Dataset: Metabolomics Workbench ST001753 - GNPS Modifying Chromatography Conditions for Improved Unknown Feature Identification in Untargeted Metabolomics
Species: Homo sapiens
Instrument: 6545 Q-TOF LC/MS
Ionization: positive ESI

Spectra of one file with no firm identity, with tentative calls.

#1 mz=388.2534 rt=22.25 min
45.0344;100 [C2H5O+]
46.0661;7
69.0709;7 [C5H9+]
84.0805;11
89.0604;92 [C4H9O2+ (piece *CCOCCO)]
90.0628;13
116.0725;9
133.0641;7 [C9H9O+]
133.0867;35 [C6H13O3+ (piece *CCOCCOCCO)]
135.0826;14
150.0908;9 [C9H12NO+]
191.1008;7
212.0433;7
223.0719;7
247.0934;10
283.1721;8
294.1674;7
353.0963;10
[M+NH4]+ of C16H34O9, probably Octaethylene glycol, OCCOCCOCCOCCOCCOCCOCCOCCO. (p = 0.80).
Structure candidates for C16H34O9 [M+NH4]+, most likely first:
Octaethylene glycol, OCCOCCOCCOCCOCCOCCOCCOCCO (80%)
none of these (20%)

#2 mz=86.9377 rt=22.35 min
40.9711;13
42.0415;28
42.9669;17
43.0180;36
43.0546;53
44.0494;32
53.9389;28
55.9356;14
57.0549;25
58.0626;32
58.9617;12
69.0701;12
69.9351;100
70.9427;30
No annotation.

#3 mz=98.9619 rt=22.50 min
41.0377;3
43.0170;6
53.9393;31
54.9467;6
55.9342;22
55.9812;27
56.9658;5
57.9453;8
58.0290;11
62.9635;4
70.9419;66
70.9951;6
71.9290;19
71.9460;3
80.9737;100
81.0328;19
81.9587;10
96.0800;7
Reads as inorganic or metal-containing ion. (p = 0.80)

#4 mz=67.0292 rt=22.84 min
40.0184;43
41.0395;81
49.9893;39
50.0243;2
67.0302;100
Tentative composition C3H3N2+. May be an in-source fragment.

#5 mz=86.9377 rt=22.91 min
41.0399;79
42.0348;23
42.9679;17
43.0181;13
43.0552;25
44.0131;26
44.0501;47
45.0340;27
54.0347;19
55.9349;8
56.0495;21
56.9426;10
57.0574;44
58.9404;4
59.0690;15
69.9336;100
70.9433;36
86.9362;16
Unknown.

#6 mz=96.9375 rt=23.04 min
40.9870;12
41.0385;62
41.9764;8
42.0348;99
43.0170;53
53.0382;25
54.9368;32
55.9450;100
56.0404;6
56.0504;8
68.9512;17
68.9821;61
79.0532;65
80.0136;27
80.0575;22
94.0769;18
Not annotated.

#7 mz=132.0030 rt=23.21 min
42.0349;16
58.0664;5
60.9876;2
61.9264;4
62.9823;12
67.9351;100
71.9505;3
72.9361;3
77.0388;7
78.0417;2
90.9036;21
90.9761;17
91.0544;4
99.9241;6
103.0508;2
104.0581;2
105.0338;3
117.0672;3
Reads as inorganic or metal-containing ion. (p = 0.80)

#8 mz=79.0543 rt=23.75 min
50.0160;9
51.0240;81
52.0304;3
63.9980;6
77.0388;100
Tentative composition C6H7+.

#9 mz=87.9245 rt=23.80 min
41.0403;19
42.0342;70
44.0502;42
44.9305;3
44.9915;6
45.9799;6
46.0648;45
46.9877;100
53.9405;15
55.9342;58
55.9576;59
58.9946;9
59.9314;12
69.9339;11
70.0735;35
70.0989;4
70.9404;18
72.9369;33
Reads as inorganic or metal-containing ion. (p = 0.80)

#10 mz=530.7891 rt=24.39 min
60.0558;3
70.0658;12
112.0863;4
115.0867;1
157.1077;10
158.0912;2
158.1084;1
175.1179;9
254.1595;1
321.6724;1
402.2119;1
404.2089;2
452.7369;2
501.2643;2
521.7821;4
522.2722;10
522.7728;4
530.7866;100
Fragments with one fitting formula: 115.0867 C5H11N2O+, 70.0658 C4H8N+. Possible markers: 70.0658 (proline immonium).

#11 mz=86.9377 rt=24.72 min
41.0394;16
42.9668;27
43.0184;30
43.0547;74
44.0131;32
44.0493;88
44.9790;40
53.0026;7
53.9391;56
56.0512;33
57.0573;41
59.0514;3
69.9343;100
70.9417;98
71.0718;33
Not annotated.

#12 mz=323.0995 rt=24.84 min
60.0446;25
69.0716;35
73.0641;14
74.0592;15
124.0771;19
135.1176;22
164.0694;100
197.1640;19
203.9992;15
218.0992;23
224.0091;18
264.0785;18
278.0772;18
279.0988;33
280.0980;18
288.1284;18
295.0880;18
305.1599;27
Tentative composition C16H16N2NaO4+.

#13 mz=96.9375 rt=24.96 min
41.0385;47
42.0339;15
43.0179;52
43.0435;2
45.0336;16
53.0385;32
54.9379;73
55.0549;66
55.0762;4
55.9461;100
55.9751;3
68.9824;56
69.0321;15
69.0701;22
Reads as inorganic or metal-containing ion. (p = 0.80)

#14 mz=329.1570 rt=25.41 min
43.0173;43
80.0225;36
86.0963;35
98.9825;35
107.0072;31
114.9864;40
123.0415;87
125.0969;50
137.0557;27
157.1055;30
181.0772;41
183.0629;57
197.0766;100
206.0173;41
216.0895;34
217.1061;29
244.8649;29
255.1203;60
Fragments with one fitting formula: 125.0969 C8H13O+, 86.0963 C5H12N+, 43.0173 C2H3O+. Possible markers: 86.0963 (leucine or isoleucine immonium).

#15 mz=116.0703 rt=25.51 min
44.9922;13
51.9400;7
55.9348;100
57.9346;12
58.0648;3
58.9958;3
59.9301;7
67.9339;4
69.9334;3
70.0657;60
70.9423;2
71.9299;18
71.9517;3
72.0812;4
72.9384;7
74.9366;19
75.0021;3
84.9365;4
Ion formula C5H10NO2+; adduct and structure open. Much of the strong signal is not assigned to this ion.

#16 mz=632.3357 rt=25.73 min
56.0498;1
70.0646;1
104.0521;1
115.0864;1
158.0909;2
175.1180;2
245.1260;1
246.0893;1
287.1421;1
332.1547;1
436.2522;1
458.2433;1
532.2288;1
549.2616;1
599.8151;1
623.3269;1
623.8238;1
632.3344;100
Fragments with one fitting formula: 115.0864 C5H11N2O+, 70.0646 C4H8N+, 56.0498 C3H6N+. Possible markers: 70.0646 (proline immonium).

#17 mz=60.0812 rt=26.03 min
42.0349;10
43.0182;27
44.0500;100 [C2H6N+ loss of CH4]
45.0582;41
58.0646;4
60.0792;18
Ion formula C3H10N+; adduct and structure open. May be an in-source fragment. (p = 0.98)

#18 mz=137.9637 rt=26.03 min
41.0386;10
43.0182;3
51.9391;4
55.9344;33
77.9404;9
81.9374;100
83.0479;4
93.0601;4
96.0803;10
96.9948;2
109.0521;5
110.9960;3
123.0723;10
Reads as inorganic or metal-containing ion. (p = 0.80)

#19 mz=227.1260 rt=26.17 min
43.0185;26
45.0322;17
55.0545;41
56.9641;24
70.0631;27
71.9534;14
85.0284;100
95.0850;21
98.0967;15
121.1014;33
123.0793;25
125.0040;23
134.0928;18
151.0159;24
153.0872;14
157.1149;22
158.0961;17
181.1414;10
Losses from the precursor: C5H8O4 to 95.0850. Fragments with one fitting formula: 158.0961 C11H12N+, 98.0967 C6H12N+, 95.0850 C7H11+, 85.0284 C4H5O2+, 55.0545 C4H7+, 45.0322 C2H5O+, 43.0185 C2H3O+.

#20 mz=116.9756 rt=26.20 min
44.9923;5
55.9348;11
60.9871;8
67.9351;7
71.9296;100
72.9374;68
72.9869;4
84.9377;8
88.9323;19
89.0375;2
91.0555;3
Reads as inorganic or metal-containing ion. (p = 0.80)

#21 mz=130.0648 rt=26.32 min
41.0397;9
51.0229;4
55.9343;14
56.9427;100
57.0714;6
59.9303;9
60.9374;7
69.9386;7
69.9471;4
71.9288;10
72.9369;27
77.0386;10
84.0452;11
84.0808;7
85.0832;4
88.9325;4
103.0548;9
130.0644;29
Fragments with one fitting formula: 103.0548 C8H7+, 77.0386 C6H5+, 41.0397 C3H5+.

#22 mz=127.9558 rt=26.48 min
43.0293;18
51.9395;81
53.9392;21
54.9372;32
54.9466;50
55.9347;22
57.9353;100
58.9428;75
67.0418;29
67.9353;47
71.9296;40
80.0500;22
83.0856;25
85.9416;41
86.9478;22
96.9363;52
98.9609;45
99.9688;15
Reads as inorganic or metal-containing ion. (p = 0.80)

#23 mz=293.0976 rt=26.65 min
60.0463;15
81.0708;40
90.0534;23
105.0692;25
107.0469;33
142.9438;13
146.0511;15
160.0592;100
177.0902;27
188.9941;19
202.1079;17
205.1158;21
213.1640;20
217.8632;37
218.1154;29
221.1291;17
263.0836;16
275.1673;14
[M+H]+ of C10H16N2O8; best candidate, uncertain: EDTA, O=C(O)CN(CCN(CC(=O)O)CC(=O)O)CC(=O)O.

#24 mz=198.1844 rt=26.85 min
41.0394;49 [C3H5+]
43.0550;67 [C3H7+]
44.0485;50 [C2H6N+]
68.0494;41 [C4H6N+]
69.0697;100 [C5H9+]
70.0640;72 [C4H8N+]
70.9572;47
71.0849;40 [C5H11+]
82.9433;45
84.0819;54
91.0537;43 [C7H7+]
95.0587;53
100.1112;51 [C6H14N+ loss of C6H10O]
116.9305;37
121.1018;47 [C9H13+ loss of C3H11NO]
142.1220;37 [C8H16NO+ loss of C4H8]
170.1914;63
178.9198;53
Ion C12H24NO+, likely [M+H]+ of C12H23NO; structure open. (p = 0.78)

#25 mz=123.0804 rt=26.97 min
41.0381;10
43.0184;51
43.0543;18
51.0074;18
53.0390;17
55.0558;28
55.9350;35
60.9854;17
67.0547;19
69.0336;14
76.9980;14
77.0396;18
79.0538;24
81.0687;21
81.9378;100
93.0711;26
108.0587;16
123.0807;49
Ion C8H11O+, likely [M+H]+ of C8H10O; structure open.
